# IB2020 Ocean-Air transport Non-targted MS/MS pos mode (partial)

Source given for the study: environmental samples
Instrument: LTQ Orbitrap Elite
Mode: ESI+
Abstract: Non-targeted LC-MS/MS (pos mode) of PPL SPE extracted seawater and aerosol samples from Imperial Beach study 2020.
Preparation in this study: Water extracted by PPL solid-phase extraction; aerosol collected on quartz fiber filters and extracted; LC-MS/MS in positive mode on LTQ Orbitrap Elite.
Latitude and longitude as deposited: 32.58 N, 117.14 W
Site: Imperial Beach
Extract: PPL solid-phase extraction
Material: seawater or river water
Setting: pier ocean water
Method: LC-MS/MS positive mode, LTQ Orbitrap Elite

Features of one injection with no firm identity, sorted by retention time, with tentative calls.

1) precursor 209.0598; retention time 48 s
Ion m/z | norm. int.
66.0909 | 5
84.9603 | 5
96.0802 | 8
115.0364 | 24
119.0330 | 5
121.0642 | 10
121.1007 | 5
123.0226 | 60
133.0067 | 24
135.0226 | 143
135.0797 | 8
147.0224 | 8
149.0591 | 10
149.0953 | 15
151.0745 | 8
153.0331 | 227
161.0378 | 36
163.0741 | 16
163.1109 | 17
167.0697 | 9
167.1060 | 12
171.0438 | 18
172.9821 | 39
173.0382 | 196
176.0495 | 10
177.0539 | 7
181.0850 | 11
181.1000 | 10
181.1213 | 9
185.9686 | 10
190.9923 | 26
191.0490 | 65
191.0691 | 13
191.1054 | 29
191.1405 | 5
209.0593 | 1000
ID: Precursor loses H2O to 191.0490, 2 H2O to 173.0382. Ranked ion formulas (unconfirmed): C14H9O2+, score 0.92.

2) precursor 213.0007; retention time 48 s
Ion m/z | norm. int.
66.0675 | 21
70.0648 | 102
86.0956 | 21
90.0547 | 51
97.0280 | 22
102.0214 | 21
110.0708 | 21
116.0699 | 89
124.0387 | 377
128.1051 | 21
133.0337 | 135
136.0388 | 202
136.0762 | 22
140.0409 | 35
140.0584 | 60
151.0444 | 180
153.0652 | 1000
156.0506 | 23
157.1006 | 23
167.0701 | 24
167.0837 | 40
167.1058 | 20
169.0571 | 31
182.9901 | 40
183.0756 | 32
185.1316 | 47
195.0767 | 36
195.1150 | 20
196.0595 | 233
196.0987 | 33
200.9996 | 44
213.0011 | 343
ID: Precursor loses HPO3 to 133.0337.

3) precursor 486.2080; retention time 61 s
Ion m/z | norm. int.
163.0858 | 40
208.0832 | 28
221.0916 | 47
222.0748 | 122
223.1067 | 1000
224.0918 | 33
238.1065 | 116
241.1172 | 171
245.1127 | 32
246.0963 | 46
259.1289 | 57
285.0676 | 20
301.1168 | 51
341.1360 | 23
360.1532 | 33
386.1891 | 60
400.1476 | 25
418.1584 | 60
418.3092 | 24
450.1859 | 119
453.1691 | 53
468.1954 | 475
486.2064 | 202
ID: Ion formula probably C21H32N3O10+.
Peak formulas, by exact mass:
- m/z 486.2064 precursor
- m/z 468.1954 C21H30N3O9+ (loss of H2O)
- m/z 450.1859 C21H28N3O8+ (loss of 2 H2O)
- m/z 418.1584 C20H24N3O7+ (loss of CH8O3)
- m/z 386.1891 C17H28N3O7+
- m/z 246.0963 C10H16NO6+
- m/z 241.1172 C11H17N2O4+
- m/z 238.1065 C12H16NO4+
- m/z 223.1067 C11H15N2O3+
- m/z 222.0748 C11H12NO4+
- m/z 221.0916 C11H13N2O3+

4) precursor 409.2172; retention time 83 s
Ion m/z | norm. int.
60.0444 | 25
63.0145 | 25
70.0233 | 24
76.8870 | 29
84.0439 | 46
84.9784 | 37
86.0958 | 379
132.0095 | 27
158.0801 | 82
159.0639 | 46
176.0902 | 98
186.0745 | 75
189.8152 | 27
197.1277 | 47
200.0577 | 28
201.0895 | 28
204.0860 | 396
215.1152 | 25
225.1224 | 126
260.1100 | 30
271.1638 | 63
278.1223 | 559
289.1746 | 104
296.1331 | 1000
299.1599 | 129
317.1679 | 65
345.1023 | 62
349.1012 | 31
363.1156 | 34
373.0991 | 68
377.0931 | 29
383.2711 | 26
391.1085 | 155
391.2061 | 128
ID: Likely formula C17H32N2O9 ([M+H]+, ion C17H33N2O9+). Class: Carboxylic acids and derivatives.
Peak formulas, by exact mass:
- m/z 391.2061 C17H31N2O8+ (loss of H2O)
- m/z 296.1331 C11H22NO8+
- m/z 289.1746 C13H25N2O5+
- m/z 278.1223 C11H20NO7+
- m/z 271.1638 C13H23N2O4+
- m/z 204.0860 C8H14NO5+
- m/z 197.1277 C10H17N2O2+
- m/z 186.0745 C8H12NO4+
- m/z 176.0902 C7H14NO4+
- m/z 159.0639 C7H11O4+
- m/z 158.0801 C7H12NO3+
- m/z 86.0958 C5H12N+
- m/z 84.0439 C4H6NO+
Ranked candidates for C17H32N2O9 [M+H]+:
- CCC(C)C(N)C(=O)NC(CCC(=O)OCC(O)CO)C(=O)OCC(O)CO (in silico) (9%)
- CC(C)CC(N)C(=O)NC(CCC(=O)OCC(O)CO)C(=O)OCC(O)CO (in silico) (6%)
- not listed (85%)

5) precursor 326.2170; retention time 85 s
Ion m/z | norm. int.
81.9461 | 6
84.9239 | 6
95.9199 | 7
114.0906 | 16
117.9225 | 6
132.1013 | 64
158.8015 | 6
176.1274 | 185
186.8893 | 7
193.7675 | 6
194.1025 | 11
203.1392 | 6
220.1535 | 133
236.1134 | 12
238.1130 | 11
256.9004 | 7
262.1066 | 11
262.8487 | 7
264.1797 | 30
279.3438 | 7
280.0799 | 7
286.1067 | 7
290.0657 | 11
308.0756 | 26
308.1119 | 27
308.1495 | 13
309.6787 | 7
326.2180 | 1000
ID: Ranked ion formulas (unconfirmed): C14H32NO7+, score 0.53. Assuming C14H32NO7+: main product ions: 264.1797 C12H26NO5+, 220.1535 C10H22NO4+, 176.1274 C8H18NO3+.

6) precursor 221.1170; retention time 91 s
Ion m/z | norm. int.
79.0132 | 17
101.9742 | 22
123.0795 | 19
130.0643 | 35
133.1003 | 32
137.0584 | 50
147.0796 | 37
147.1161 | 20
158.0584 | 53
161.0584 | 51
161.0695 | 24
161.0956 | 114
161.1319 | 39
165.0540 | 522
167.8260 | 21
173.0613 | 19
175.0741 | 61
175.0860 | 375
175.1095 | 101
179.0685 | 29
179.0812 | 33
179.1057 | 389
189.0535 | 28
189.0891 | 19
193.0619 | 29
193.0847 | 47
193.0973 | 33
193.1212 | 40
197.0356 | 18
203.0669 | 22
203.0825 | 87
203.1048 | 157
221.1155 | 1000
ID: Ion formula probably C13H17O3+.
Peak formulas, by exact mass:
- m/z 221.1155 precursor
- m/z 203.1048 C13H15O2+ (loss of H2O)
- m/z 193.1212 C12H17O2+ (loss of CO)
- m/z 193.0847 C11H13O3+ (loss of C2H4)
- m/z 179.1057 C11H15O2+ (loss of C2H2O)
- m/z 179.0685 C10H11O3+ (loss of C3H6)
- m/z 175.0741 C11H11O2+ (loss of C2H6O)
- m/z 165.0540 C9H9O3+ (loss of C4H8)
- m/z 161.0956 C11H13O+ (loss of C2H4O2)
- m/z 161.0584 C10H9O2+ (loss of C3H8O)
- m/z 147.0796 C10H11O+ (loss of C3H6O2)
- m/z 137.0584 C8H9O2+ (loss of C5H8O)
- m/z 133.1003 C10H13+ (loss of C3H4O3)

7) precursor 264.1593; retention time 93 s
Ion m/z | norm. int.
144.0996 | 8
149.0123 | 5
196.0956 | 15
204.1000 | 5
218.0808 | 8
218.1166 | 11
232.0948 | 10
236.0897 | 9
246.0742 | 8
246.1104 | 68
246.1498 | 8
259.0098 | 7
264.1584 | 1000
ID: Ion formula probably C15H22NO3+. This spectrum alone may not be enough to confirm it.

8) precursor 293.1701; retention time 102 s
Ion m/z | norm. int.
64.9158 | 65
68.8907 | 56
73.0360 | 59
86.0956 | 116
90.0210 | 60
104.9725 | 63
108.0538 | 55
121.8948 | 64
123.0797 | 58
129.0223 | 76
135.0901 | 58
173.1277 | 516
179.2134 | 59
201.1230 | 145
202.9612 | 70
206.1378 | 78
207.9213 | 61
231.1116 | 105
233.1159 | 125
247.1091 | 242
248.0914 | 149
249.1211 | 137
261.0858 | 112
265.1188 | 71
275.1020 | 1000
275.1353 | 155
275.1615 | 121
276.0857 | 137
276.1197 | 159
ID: Composition C12H25N2O6+; not identified further. A better scan would help confirm this.

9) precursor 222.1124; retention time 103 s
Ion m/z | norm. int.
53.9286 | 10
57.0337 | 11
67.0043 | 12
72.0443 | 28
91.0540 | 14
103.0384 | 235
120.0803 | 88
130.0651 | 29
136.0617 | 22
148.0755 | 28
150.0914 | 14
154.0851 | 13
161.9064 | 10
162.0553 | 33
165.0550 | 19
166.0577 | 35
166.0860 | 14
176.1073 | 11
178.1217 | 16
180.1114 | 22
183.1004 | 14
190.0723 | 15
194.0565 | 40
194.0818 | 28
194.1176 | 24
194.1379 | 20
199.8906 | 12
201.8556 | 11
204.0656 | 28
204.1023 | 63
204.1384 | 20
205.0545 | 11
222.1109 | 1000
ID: Composition C12H16NO3+; not identified further. A better scan would help confirm this.
Peak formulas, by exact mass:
- m/z 222.1109 precursor
- m/z 194.1176 C11H16NO2+ (loss of CO)
- m/z 183.1004 C10H15O3+ (loss of C2HN)
- m/z 178.1217 C11H16NO+ (loss of CO2)
- m/z 166.0860 C9H12NO2+ (loss of C3H4O)
- m/z 154.0851 C8H12NO2+ (loss of C4H4O)
- m/z 150.0914 C9H12NO+ (loss of C3H4O2)
- m/z 148.0755 C9H10NO+ (loss of C3H6O2)
- m/z 130.0651 C9H8N+ (loss of C3H8O3)
- m/z 120.0803 C8H10N+
- m/z 103.0384 C4H7O3+
- m/z 91.0540 C7H7+
- m/z 72.0443 C3H6NO+
- m/z 57.0337 C3H5O+
Ranked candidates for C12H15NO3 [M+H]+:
- 3-phenyl-2-(propanoylamino)propanoic acid, CCC(=O)NC(Cc1ccccc1)C(=O)O (17%)
- not listed (83%)

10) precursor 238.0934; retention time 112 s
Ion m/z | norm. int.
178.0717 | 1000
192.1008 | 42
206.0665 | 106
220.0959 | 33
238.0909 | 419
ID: Ion formula probably C9H12N5O3+.
Peak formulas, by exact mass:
- m/z 238.0909 precursor
- m/z 206.0665 C8H8N5O2+ (loss of CH4O)
- m/z 178.0717 C7H8N5O+ (loss of C2H4O2)
Ranked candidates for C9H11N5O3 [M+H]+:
- COC(=O)C(C)Nc1nc2nc[nH]c2c(=O)[nH]1 (in silico) (14%)
- not listed (86%)

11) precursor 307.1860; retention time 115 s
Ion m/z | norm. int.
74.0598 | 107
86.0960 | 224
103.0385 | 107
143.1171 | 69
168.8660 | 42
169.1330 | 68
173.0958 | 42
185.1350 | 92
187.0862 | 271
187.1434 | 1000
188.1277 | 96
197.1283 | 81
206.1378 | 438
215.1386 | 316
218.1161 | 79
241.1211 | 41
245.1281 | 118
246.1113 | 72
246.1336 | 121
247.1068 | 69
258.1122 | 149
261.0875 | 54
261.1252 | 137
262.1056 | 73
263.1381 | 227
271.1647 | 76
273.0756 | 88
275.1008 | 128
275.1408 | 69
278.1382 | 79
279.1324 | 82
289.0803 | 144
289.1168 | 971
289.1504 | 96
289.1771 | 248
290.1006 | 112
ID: Likely formula C13H26N2O6 ([M+H]+, ion C13H27N2O6+).

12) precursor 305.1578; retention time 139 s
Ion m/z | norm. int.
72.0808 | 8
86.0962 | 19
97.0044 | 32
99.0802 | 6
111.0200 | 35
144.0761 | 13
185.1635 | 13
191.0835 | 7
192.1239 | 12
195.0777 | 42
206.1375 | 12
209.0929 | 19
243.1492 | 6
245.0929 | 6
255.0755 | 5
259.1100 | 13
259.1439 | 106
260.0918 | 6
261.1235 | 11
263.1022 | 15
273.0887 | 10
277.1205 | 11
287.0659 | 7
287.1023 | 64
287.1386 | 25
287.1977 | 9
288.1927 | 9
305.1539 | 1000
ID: Fragments with one fitting formula: 144.0761 C5H10N3O2+, 99.0802 C6H11O+, 86.0962 C5H12N+, 72.0808 C4H10N+. Commonly read as 86.0962 (leucine or isoleucine immonium), though other structures fit.

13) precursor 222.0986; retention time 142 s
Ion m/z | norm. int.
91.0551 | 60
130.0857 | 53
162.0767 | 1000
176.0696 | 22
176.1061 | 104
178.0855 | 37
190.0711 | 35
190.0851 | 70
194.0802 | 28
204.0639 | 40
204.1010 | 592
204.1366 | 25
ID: Precursor loses C2H4O2 to 162.0767. Fragments with one fitting formula: 162.0767 C7H8N5+, 130.0857 C6H12NO2+.

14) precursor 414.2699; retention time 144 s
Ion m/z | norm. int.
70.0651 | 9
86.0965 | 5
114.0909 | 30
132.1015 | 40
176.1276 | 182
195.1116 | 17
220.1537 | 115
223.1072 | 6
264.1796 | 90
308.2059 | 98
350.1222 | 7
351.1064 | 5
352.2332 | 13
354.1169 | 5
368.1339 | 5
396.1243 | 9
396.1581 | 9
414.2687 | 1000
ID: Likely formula C18H39NO9 ([M+H]+, ion C18H40NO9+).
Peak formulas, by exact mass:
- m/z 414.2687 precursor
- m/z 308.2059 C14H30NO6+
- m/z 264.1796 C12H26NO5+
- m/z 220.1537 C10H22NO4+
- m/z 176.1276 C8H18NO3+
- m/z 132.1015 C6H14NO2+
- m/z 114.0909 C6H12NO+
- m/z 70.0651 C4H8N+
Ranked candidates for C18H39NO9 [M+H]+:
- OCCOCCOCCNCCOCCOCCOCCOCCOCCO (19%)
- OCCOCCOCCN(CCOCCOCCO)CCOCCOCCO (11%)
- OCCOCCOCCOCCOCCN(CCOCCO)CCOCCO (in silico) (3%)
- not listed (67%)

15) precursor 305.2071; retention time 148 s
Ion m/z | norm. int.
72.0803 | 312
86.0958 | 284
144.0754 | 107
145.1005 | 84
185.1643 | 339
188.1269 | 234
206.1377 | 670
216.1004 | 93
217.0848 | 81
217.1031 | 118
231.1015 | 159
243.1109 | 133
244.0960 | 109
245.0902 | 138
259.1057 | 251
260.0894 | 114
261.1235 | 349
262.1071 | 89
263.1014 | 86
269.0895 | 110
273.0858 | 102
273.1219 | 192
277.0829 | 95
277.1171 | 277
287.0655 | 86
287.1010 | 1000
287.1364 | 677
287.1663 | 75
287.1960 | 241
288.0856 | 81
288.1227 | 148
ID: Composition C14H29N2O5+; not identified further. A better scan would help confirm this.

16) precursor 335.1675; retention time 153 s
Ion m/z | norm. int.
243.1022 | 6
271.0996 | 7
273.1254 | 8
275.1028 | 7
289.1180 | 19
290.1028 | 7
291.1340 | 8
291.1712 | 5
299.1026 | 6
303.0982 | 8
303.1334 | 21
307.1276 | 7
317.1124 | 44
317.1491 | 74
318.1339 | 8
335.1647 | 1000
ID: Composition C13H28NaO8+; not identified further. This ion alone may not settle the call.
